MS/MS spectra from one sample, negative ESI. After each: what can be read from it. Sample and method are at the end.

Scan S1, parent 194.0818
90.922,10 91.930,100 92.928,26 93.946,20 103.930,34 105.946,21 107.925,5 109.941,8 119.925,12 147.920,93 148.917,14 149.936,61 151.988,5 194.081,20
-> Likely inorganic or metal-containing ion. The spectrum may be mixed. Retention 8.9 min. Energy setting: 21.5.

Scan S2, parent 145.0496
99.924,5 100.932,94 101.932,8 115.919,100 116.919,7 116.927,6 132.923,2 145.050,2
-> Likely inorganic or metal-containing ion. The spectrum may be mixed. Retention 8.9 min. Energy setting: 21.5.

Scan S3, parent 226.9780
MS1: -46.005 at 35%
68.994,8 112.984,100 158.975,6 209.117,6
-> Likely inorganic or metal-containing ion. A better scan would help confirm this. Retention 8.9 min. Energy setting: 21.5.

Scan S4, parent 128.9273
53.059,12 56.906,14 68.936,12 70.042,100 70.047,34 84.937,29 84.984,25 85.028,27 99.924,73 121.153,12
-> Likely inorganic or metal-containing ion. A better scan would help confirm this. The spectrum may be mixed. Retention 8.9 min. Energy setting: 21.5.

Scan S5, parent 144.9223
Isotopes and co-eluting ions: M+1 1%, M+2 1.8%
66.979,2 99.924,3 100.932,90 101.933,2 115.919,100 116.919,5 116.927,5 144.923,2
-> Likely inorganic or metal-containing ion. Retention 8.9 min. Energy setting: 21.5.

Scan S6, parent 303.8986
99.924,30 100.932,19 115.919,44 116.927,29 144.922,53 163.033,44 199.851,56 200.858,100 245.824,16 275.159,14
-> Likely inorganic or metal-containing ion. Retention 9.0 min. Energy setting: 21.5.

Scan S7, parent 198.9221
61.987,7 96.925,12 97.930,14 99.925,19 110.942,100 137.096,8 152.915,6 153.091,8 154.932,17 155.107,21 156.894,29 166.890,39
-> Likely inorganic or metal-containing ion. The spectrum may be mixed. Retention 9.0 min. Energy setting: 21.5.

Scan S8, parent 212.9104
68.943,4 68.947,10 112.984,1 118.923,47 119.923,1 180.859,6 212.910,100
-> Likely inorganic or metal-containing ion. Retention 9.0 min. Energy setting: 21.5.

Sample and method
Species: Solanum lycopersicum
Instrument: Thermo Q Exactive Plus Orbitrap
Sample metadata: treatment: control (no waterlogging); extract: isopropanol/chloroform/methanol lipid extraction; strain: Moneymaker; method: C30 reversed phase, negative mode; material: roots; chromatography: Reversed phase; Thermo Accucore C30 (150 x 2.1mm,2.6um)
Data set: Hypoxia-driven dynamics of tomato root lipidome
